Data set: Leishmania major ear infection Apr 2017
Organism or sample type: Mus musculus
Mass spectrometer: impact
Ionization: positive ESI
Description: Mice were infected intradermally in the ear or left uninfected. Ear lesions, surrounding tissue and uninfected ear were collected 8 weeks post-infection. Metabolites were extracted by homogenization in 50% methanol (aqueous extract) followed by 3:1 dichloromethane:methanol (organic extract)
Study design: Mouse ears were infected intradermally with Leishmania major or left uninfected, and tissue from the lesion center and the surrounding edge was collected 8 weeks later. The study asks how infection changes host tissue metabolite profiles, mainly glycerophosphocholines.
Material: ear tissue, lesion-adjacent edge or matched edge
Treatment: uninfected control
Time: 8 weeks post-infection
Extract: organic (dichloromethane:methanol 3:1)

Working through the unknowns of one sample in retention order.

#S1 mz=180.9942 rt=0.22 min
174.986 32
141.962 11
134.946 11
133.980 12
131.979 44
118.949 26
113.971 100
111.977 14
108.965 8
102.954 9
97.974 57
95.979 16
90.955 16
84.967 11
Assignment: Reads as inorganic or metal-containing ion. A better scan would help confirm this.

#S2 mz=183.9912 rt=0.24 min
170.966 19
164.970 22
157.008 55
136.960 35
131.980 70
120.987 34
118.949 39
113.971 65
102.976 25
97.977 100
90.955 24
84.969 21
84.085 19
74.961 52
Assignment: Reads as inorganic or metal-containing ion. A better scan would help confirm this.

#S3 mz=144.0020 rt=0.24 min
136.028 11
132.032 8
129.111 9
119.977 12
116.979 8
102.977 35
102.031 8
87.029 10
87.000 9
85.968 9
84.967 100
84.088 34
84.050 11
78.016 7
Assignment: Reads as inorganic or metal-containing ion. A better scan would help confirm this.

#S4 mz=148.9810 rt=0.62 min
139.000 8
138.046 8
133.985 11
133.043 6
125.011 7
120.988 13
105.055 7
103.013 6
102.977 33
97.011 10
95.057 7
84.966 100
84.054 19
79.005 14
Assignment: Neutral losses: CO to 120.988, CH2O2 to 102.977, CH2O2 + H2O to 84.966.

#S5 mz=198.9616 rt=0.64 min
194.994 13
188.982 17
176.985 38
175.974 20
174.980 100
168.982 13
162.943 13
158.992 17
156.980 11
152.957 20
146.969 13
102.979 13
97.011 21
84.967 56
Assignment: Neutral losses: 2 H2O to 162.943, CH2O2 to 152.957.

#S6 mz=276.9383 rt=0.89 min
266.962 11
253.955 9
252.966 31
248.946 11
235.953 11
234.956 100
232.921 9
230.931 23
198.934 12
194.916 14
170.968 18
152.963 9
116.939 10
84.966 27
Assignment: Reads as inorganic or metal-containing ion. A better scan would help confirm this.

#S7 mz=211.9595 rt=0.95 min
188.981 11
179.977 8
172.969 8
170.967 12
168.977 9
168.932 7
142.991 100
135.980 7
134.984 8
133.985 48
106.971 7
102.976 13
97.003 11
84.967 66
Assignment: Reads as inorganic or metal-containing ion.

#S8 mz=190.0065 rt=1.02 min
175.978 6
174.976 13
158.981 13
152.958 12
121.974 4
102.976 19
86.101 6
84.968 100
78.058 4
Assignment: Reads as inorganic or metal-containing ion. A better scan would help confirm this.

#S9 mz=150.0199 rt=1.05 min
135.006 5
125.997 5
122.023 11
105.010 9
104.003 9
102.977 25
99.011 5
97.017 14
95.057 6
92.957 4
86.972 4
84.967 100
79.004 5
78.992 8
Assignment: Reads as inorganic or metal-containing ion.

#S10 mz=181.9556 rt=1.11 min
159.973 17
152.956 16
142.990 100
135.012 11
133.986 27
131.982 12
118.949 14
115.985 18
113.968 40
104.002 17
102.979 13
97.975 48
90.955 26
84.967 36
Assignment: Reads as inorganic or metal-containing ion.

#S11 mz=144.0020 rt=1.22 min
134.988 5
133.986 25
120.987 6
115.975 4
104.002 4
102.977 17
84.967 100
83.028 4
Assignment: Reads as inorganic or metal-containing ion.

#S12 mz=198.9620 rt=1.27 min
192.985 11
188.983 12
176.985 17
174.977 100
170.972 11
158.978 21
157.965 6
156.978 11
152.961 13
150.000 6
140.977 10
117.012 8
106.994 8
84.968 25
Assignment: Reads as inorganic or metal-containing ion. A better scan would help confirm this.

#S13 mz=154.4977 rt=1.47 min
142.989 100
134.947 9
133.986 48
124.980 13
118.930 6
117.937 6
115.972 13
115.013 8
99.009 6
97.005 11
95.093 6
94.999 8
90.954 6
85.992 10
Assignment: Not annotated.

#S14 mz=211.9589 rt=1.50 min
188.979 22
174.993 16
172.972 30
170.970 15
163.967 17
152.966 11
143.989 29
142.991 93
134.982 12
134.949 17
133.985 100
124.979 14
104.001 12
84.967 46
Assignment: Reads as inorganic or metal-containing ion.

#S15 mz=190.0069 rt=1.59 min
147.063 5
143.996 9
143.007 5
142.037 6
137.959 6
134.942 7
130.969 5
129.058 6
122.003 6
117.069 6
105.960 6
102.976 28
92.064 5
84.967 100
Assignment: Reads as inorganic or metal-containing ion. A better scan would help confirm this.

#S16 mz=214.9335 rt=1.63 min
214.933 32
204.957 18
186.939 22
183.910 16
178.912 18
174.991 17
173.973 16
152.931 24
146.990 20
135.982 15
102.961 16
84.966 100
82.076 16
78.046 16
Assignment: Neutral losses: CO to 186.939, 2 H2O to 178.912.

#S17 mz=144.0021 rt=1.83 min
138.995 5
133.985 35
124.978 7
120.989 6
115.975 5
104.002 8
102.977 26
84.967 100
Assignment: Reads as inorganic or metal-containing ion.

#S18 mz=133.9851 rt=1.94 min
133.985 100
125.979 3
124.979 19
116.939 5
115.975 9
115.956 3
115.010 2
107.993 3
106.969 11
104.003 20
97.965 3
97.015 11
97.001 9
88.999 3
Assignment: Reads as inorganic or metal-containing ion. A better scan would help confirm this.

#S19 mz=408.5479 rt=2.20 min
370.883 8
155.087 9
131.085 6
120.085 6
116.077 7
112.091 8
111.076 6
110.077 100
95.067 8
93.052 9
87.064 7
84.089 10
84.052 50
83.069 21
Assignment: No annotation.

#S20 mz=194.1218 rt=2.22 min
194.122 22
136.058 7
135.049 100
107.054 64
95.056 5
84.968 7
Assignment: Formula candidates: C8H20NO2S+ (45% of fragment height). Neutral losses: C3H9N to 135.049.

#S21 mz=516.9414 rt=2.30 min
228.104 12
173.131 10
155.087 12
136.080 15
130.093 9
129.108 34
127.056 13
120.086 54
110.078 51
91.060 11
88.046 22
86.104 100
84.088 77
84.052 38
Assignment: Not annotated.

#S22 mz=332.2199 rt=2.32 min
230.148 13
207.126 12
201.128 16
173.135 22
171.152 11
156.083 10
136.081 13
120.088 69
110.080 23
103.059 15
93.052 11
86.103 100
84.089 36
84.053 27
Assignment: Tentative composition C20H30NO3+. The call may need more than this one scan. Much of the strong signal is not assigned to this ion.

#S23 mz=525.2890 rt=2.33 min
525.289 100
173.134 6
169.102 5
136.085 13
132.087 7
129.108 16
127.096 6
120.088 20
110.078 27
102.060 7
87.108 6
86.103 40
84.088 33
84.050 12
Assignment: No confident match or formula.

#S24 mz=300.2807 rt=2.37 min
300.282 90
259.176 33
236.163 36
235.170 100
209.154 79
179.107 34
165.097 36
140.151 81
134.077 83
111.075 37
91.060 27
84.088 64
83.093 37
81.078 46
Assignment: Unknown.

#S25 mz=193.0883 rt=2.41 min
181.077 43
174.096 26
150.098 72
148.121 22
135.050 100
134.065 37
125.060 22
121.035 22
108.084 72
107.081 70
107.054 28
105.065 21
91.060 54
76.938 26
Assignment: Not annotated.

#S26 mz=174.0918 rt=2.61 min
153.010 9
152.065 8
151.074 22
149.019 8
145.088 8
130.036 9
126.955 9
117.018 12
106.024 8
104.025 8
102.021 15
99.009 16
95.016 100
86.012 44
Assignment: Not annotated.

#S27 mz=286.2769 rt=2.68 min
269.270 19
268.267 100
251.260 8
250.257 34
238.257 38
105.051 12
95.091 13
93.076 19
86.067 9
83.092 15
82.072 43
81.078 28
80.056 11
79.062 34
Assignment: Neutral losses: H2O to 268.267, 2 H2O to 250.257.

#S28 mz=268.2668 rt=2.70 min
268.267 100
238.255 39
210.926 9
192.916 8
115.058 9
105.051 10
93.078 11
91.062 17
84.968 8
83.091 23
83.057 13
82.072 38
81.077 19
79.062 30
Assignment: Unassigned.

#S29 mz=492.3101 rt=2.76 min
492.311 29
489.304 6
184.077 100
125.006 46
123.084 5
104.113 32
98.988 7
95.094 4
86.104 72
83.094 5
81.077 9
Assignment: Tentatively the lipid LPC 16:2 (C24H46NO7P, [M+H]+). Much of the strong signal is not assigned to this ion.
